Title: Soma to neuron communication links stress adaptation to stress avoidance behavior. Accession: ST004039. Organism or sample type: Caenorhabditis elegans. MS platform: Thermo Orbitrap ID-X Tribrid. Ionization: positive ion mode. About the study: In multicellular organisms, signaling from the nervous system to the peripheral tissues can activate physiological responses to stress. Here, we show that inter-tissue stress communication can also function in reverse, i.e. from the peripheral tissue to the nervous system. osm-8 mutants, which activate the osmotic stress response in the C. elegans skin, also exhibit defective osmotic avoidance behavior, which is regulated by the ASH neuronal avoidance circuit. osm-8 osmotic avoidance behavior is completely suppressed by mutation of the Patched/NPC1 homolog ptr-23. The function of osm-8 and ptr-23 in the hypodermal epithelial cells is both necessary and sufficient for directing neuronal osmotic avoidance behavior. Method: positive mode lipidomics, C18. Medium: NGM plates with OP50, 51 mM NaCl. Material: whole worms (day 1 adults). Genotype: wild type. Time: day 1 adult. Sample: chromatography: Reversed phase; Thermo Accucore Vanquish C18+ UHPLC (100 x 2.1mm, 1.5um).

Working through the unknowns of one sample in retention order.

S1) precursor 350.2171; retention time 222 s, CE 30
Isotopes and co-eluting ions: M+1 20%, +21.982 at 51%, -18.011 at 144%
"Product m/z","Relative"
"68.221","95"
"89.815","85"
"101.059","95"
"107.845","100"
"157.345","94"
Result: Ion formula C16H32NO7+; adduct and structure open. This scan alone may not settle the call. Some main peaks are unassigned, so the spectrum may be mixed.

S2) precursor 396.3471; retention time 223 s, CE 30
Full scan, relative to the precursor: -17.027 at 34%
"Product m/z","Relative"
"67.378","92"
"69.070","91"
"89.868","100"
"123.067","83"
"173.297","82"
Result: Tentative composition C24H46NO3+. This scan alone may not settle the call. Some main peaks are unassigned, so the spectrum may be mixed.

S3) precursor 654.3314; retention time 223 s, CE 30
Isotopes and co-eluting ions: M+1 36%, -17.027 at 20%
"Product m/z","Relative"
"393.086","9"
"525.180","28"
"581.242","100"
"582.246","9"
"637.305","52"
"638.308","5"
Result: Tentatively CC(C)(C)c1ccc(OP2(=O)OCC3(CO2)COP(=O)(Oc2ccc(C(C)(C)C)cc2C(C)(C)C)OC3)c(C(C)(C)C)c1 or a related isomer (C33H50O8P2, [M+NH4]+). This scan alone may not settle the call. Confidence 0.51.
Fragment ions: m/z 393.086 C15H23O8P2+ | m/z 525.180 C25H35O8P2+ | m/z 581.242 C29H43O8P2+ | m/z 637.305 C33H51O8P2+
Chance of each structure for C33H50O8P2 [M+NH4]+: CC(C)(C)c1ccc(OP2(=O)OCC3(CO2)COP(=O)(Oc2ccc(C(C)(C)C)cc2C(C)(C)C)OC3)c(C(C)(C)C)c1: 32% | CC(C)(C)c1cccc(C(C)(C)C)c1OP1(=O)OCC2(CO1)COP(=O)(Oc1c(C(C)(C)C)cccc1C(C)(C)C)OC2 (in silico): 4% | not listed: 64%

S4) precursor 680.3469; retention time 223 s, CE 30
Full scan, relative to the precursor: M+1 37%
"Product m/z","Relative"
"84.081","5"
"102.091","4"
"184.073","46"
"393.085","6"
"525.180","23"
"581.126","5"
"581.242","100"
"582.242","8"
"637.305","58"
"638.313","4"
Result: Candidate ion formulas, none certain: C35H56NO8P2+ (82% of fragment height). If right, neutral C35H55NO8P2, [M+H]+. Under C35H56NO8P2+: assigned ions: 637.305 C33H51O8P2+, 581.242 C29H43O8P2+, 525.180 C25H35O8P2+, 393.085 C15H23O8P2+, 184.073 C5H15NO4P+, 102.091 C5H12NO+, 84.081 C5H10N+.

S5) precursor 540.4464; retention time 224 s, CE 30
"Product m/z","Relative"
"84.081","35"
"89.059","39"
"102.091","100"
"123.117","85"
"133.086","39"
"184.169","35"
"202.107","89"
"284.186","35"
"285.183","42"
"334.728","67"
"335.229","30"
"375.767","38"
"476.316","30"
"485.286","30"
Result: Ion formula C28H62NO8+; adduct and structure open. This scan alone may not settle the call. Confidence 0.97. The spectrum may be mixed.
Fragment ions: m/z 123.117 C9H15+ | m/z 184.169 C11H22NO+ | m/z 202.107 C9H16NO4+ | m/z 284.186 C15H26NO4+

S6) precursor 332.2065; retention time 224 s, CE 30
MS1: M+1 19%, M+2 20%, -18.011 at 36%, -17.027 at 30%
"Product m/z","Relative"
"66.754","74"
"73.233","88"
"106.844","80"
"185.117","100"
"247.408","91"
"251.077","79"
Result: Tentative composition C16H30NO6+. This scan alone may not settle the call. Some main peaks are unassigned, so the spectrum may be mixed.

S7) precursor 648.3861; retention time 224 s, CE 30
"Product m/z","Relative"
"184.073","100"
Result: Tentative composition C32H59NO10P+. Likely class: Glycerophospholipids. This scan alone may not settle the call. Confidence 0.89. The spectrum may be mixed.
Fragment ions: m/z 184.073 C5H15NO4P+

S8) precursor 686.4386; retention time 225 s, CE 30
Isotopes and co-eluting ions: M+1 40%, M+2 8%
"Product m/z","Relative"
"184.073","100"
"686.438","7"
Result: Tentatively the lipid PS 30:2 (C36H66NO10P, [M+H-H2O]+). Confidence 0.65.
Fragment ions: m/z 184.073 C5H15NO4P+ | m/z 686.438 C36H65NO9P+ precursor

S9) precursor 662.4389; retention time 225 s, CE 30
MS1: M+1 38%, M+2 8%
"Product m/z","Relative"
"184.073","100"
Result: Likely the lipid PS O-28:2 (C34H64NO9P, [M+H]+). Confidence 0.74.
Fragment ions: m/z 184.073 C5H15NO4P+

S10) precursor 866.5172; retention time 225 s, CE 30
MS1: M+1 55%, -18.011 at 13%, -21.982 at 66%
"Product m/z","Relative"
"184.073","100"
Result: Tentative composition C46H77NO12P+. Confidence 0.62.
Fragment ions: m/z 184.073 C5H15NO4P+
Chance of each structure for C46H76NO12P [M+H]+: CCC=CCC(O)C=CC=CC=CC=CC(O)C(O)CCCC(=O)OCC(COP(=O)([O-])OCC[N+](C)(C)C)OC(=O)CCCCCCCCc1oc(CCC)c(C)c1C: 22% | CCC=CCC(O)C=CC=CC=CC=CC(O)C(O)CCCC(=O)OC(COC(=O)CCCCCCCCc1oc(CCC)c(C)c1C)COP(=O)([O-])OCC[N+](C)(C)C: 20% | not listed: 58%

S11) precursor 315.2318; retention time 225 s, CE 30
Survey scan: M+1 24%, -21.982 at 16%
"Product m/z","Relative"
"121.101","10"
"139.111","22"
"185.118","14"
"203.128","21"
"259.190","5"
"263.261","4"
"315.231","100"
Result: Tentative composition C21H31O2+.

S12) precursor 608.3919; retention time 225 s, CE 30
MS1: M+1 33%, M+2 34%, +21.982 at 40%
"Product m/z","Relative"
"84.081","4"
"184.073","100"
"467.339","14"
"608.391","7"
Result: Tentative composition C30H59NO9P+. Likely class: Glycerophospholipids. Confidence 0.72.
Fragment ions: m/z 84.081 C5H10N+ | m/z 184.073 C5H15NO4P+ | m/z 608.391 C30H59NO9P+ precursor

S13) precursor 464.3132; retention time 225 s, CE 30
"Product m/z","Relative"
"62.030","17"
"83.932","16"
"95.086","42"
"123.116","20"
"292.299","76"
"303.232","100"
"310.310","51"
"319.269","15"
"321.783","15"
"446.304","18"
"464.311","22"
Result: Likely the lipid LPE O-18:2 (C23H46NO6P, [M+H]+). Confidence 0.72. The spectrum may be mixed.
Fragment ions: m/z 95.086 C7H11+ | m/z 123.116 C9H15+ | m/z 292.299 C20H38N+ | m/z 303.232 C20H31O2+ | m/z 310.310 C20H40NO+ | m/z 464.311 C23H47NO6P+ precursor

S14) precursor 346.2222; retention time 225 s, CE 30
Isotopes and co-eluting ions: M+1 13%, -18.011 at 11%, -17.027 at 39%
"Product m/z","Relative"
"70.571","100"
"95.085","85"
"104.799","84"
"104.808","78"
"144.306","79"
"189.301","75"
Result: Tentative composition C17H32NO6+. This scan alone may not settle the call. Some main peaks are unassigned, so the spectrum may be mixed.

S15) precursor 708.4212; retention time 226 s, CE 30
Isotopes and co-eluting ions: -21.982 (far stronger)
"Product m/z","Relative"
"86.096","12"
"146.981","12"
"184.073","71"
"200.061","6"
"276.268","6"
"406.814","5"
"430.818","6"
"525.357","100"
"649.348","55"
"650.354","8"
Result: Tentative composition C36H64NNaO9P+. Confidence 0.65.
Fragment ions: m/z 86.096 C5H12N+ | m/z 146.981 C2H5NaO4P+ | m/z 276.268 C19H34N+ | m/z 525.357 C33H49O5+ | m/z 649.348 C33H55NaO9P+
Chance of each structure for C36H64NO9P [M+Na]+: CCCCCCCCCCCCCCCC(=O)OCC(COP(=O)([O-])OCC[N+](C)(C)C)OC(=O)CCCCCOc1ccccc1 (in silico): 13% | not listed: 87%

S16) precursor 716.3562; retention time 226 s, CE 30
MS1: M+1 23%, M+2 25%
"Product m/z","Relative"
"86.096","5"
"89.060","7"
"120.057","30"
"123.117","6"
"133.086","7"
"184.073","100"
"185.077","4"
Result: By mass alone: 123.117 C9H15+, 89.060 C4H9O2+, 86.096 C5H12N+.

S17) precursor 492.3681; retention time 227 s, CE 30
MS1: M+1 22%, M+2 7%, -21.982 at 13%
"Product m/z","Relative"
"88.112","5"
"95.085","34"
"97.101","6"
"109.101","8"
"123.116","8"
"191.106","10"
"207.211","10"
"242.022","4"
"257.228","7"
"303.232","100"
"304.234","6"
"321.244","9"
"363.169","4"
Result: Tentative composition C29H50NO5+. Confidence 0.77.
Fragment ions: m/z 88.112 C5H14N+ | m/z 95.085 C7H11+ | m/z 97.101 C7H13+ | m/z 109.101 C8H13+ | m/z 123.116 C9H15+ | m/z 191.106 C12H15O2+ | m/z 207.211 C15H27+ | m/z 303.232 C20H31O2+

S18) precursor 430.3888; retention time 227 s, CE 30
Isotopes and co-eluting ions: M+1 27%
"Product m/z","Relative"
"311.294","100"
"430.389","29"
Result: Tentative composition C25H52NO4+. Confidence 0.89.
Fragment ions: m/z 311.294 C20H39O2+ | m/z 430.389 C25H52NO4+ precursor
Chance of each structure for C25H52NO4 [M]+: bis(2-hydroxyethyl)-methyl-(2-octadecanoyloxyethyl)azanium, CCCCCCCCCCCCCCCCCC(=O)OCC[N+](C)(CCO)CCO: 21% | not listed: 79%

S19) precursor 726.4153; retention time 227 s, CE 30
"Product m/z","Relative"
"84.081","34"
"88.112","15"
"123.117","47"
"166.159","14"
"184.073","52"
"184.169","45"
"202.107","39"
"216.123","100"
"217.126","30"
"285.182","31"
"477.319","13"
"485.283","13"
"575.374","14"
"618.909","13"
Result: By mass alone: 166.159 C11H20N+, 123.117 C9H15+, 88.112 C5H14N+, 84.081 C5H10N+. The spectrum may be mixed.

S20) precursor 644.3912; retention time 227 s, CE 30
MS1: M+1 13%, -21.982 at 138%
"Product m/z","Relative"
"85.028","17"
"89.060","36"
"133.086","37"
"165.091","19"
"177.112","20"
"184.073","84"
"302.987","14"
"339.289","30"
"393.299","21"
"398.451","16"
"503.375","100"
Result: Ion formula C31H60NNaO9P+; adduct and structure open. This ion alone may not settle the call. Confidence 0.97.
Fragment ions: m/z 85.028 C4H5O2+ | m/z 165.091 C10H13O2+ | m/z 339.289 C21H39O3+ | m/z 393.299 C24H41O4+

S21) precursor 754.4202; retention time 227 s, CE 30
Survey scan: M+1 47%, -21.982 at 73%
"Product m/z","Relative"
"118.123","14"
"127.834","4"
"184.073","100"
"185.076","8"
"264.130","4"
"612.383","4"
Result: By mass alone: 118.123 C6H16NO+.

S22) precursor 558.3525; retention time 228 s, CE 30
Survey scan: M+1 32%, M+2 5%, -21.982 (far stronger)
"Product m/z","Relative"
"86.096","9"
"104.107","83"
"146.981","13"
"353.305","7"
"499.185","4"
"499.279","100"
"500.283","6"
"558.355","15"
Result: Tentatively the lipid LPC 19:1 (C27H54NO7P, [M+Na]+). Confidence 0.94.
Fragment ions: m/z 86.096 C5H12N+ | m/z 104.107 C5H14NO+ | m/z 146.981 C2H5NaO4P+ | m/z 353.305 C22H41O3+ | m/z 499.279 C24H45NaO7P+ | m/z 558.355 C27H54NNaO7P+ precursor

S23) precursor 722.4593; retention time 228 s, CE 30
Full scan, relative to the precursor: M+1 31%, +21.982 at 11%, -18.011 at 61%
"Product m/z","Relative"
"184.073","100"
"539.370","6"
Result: Tentatively the lipid PC 28:2;O3 (C36H68NO11P, [M+H]+). Confidence 0.69.
Fragment ions: m/z 184.073 C5H15NO4P+ | m/z 539.370 C27H56O8P+

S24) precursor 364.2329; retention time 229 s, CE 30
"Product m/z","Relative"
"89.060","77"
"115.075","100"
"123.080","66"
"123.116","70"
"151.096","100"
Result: Tentative composition C17H34NO7+. Confidence 0.85. The spectrum may be mixed.
Fragment ions: m/z 89.060 C4H9O2+ | m/z 115.075 C6H11O2+ | m/z 123.080 C8H11O+ | m/z 123.116 C9H15+ | m/z 151.096 C6H15O4+

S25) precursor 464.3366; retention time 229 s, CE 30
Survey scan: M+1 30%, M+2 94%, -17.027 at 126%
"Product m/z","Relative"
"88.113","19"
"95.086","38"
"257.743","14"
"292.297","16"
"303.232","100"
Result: Tentative composition C27H46NO5+.

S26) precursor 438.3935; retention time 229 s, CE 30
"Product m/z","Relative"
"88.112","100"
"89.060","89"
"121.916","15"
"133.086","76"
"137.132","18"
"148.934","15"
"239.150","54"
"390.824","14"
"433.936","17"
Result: By mass alone: 133.086 C6H13O3+, 89.060 C4H9O2+, 88.112 C5H14N+. The spectrum may be mixed.

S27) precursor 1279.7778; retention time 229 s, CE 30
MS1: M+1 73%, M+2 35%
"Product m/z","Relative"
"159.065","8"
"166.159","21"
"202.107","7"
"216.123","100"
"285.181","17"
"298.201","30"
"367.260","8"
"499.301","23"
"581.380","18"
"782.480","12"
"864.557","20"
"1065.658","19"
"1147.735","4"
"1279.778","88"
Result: By mass alone: 166.159 C11H20N+, 159.065 C7H11O4+.

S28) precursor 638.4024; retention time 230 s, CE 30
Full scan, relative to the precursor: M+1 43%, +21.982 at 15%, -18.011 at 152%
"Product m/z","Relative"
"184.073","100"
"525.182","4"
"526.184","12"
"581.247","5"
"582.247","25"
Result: Tentatively the lipid PC 23:1;O2 (C31H60NO10P, [M+H]+). Confidence 0.55.
Fragment ions: m/z 184.073 C5H15NO4P+

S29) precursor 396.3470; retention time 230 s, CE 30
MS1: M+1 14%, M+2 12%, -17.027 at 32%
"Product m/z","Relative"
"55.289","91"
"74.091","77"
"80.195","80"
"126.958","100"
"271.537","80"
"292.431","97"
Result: Tentative composition C24H46NO3+. This scan alone may not settle the call. Some main peaks are unassigned, so the spectrum may be mixed.
